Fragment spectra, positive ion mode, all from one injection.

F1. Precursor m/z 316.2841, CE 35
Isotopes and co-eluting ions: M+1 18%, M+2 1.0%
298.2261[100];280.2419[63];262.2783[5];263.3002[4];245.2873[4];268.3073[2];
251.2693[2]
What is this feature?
Tentative composition C18H38NO3+. A better scan would help confirm this. Some main peaks are unassigned, so the spectrum may be mixed. Observed at 64.2 min.

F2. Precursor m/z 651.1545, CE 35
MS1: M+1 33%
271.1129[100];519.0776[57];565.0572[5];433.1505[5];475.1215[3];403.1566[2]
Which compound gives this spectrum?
Composition C29H31O17+; not identified further. A better scan would help confirm this. (p = 0.95). Observed at 63.6 min.
Annotated peaks: 271.1129 = C20H15O+; 433.1505 = C22H25O9+; 519.0776 = C23H19O14+

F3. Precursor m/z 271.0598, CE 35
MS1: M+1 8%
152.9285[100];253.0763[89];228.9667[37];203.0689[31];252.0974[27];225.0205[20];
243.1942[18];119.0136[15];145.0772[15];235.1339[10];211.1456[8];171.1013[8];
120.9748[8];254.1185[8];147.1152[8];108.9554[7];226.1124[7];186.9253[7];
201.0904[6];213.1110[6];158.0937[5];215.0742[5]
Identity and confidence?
Composition C15H11O5+; not identified further. A better scan would help confirm this. Observed at 63.6 min.

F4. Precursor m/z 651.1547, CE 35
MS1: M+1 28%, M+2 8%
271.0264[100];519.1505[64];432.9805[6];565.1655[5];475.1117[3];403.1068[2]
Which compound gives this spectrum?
Composition C29H31O17+; not identified further. A better scan would help confirm this. Observed at 62.2 min.

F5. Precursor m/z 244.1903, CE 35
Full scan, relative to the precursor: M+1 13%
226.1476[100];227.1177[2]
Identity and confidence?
Composition C13H26NO3+; not identified further. A better scan would help confirm this. Some main peaks are unassigned, so the spectrum may be mixed. Observed at 63.0 min.

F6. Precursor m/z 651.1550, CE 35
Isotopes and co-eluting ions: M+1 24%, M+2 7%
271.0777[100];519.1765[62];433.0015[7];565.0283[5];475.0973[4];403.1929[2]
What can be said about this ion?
Composition C29H31O17+; not identified further. A better scan would help confirm this. Observed at 61.8 min.

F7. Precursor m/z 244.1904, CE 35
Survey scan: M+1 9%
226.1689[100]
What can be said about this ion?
Composition C13H26NO3+; not identified further. A better scan would help confirm this. Some main peaks are unassigned, so the spectrum may be mixed. Observed at 62.9 min.

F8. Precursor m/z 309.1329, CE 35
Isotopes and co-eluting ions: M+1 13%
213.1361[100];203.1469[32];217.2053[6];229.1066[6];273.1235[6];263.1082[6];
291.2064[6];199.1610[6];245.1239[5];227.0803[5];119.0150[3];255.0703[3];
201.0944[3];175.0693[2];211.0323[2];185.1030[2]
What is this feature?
Composition C16H21O6+; not identified further. A better scan would help confirm this. Some main peaks are unassigned, so the spectrum may be mixed. Observed at 60.2 min.

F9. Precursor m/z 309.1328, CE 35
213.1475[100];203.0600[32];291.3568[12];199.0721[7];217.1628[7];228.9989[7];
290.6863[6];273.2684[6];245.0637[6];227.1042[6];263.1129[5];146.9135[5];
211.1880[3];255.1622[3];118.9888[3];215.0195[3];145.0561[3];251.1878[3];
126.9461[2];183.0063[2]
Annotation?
Composition C16H21O6+; not identified further. A better scan would help confirm this. Observed at 62.0 min.

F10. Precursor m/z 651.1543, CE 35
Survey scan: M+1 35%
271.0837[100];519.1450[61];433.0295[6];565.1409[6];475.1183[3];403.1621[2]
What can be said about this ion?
Composition C29H31O17+; not identified further. A better scan would help confirm this. Observed at 64.4 min.

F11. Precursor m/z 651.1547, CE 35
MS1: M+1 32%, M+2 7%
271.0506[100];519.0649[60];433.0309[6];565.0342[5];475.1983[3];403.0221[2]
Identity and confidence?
Candidate ion formulas, none certain: C33H33O10P2+ (score 0.33, explains 87%). Observed at 63.0 min.

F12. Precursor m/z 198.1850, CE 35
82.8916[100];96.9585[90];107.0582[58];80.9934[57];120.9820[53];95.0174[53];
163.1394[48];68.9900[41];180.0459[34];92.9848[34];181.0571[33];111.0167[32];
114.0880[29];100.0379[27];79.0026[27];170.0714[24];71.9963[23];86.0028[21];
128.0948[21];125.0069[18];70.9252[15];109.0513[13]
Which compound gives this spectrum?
Tentative composition C12H24NO+. Some main peaks are unassigned, so the spectrum may be mixed. Observed at 62.7 min.

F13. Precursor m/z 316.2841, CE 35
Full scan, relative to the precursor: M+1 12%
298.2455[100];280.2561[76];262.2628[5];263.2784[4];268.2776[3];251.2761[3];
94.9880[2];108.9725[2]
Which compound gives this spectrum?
Tentative composition C18H38NO3+. A better scan would help confirm this. Some main peaks are unassigned, so the spectrum may be mixed. Observed at 63.5 min.

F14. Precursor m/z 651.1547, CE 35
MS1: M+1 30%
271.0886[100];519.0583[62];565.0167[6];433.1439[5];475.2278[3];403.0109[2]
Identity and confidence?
Composition C29H31O17+; not identified further. A better scan would help confirm this. Some main peaks are unassigned, so the spectrum may be mixed. Observed at 62.6 min.

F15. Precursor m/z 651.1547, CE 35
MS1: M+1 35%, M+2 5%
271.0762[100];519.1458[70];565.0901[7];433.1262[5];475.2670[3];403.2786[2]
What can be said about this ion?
C29H31O17+; most likely C29H30O17 as [M+H]+. No structure assigned. A better scan would help confirm this. (p = 0.77). Observed at 60.9 min.
Annotated peaks: 271.0762 = C19H11O2+

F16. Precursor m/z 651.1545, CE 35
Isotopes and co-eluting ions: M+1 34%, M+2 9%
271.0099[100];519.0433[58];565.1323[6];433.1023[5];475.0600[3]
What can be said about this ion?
Composition C29H31O17+; not identified further. A better scan would help confirm this. Observed at 61.3 min.

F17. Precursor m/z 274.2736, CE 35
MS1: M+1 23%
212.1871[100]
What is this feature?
Tentative composition C16H36NO2+. A better scan would help confirm this. Some main peaks are unassigned, so the spectrum may be mixed. Observed at 62.0 min.

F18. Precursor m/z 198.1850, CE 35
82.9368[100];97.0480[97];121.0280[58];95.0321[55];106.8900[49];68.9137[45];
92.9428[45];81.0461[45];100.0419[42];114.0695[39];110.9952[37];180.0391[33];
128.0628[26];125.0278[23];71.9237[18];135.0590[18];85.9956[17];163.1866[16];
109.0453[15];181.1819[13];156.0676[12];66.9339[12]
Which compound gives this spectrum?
Tentative composition C12H24NO+. Some main peaks are unassigned, so the spectrum may be mixed. Observed at 62.2 min.

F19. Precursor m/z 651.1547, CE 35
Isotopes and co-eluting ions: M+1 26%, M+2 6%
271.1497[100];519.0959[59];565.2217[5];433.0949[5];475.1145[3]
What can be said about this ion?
Composition C29H31O17+; not identified further. A better scan would help confirm this. Observed at 64.8 min.

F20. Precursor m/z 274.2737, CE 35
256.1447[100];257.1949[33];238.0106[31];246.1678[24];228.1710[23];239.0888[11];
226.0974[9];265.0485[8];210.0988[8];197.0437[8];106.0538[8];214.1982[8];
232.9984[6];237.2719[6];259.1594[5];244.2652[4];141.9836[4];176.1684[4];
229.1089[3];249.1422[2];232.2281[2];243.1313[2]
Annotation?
Tentative composition C16H36NO2+. Some main peaks are unassigned, so the spectrum may be mixed. Observed at 61.9 min.

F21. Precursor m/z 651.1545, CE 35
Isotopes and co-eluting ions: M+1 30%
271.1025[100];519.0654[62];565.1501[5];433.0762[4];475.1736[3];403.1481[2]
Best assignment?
C29H31O17+; most likely C29H30O17 as [M+H]+. No structure assigned. A better scan would help confirm this. (p = 0.77). Observed at 64.0 min.
Annotated peaks: 271.1025 = C9H19O9+; 433.0762 = C20H17O11+

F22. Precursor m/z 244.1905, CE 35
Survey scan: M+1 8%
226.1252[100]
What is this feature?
Tentative composition C13H26NO3+. A better scan would help confirm this. Some main peaks are unassigned, so the spectrum may be mixed. Observed at 62.5 min.

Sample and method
Listed for the study as a whole: Petroselinum crispum, blank sample
Mass spectrometer: LTQ-FT (Thermo Fisher Scientific)
Sample metadata: tissue: shoot; organism: Petroselinum crispum; cultivar: Paramount; treatment: greenhouse grown
Study: LC-MS analysis of parsley
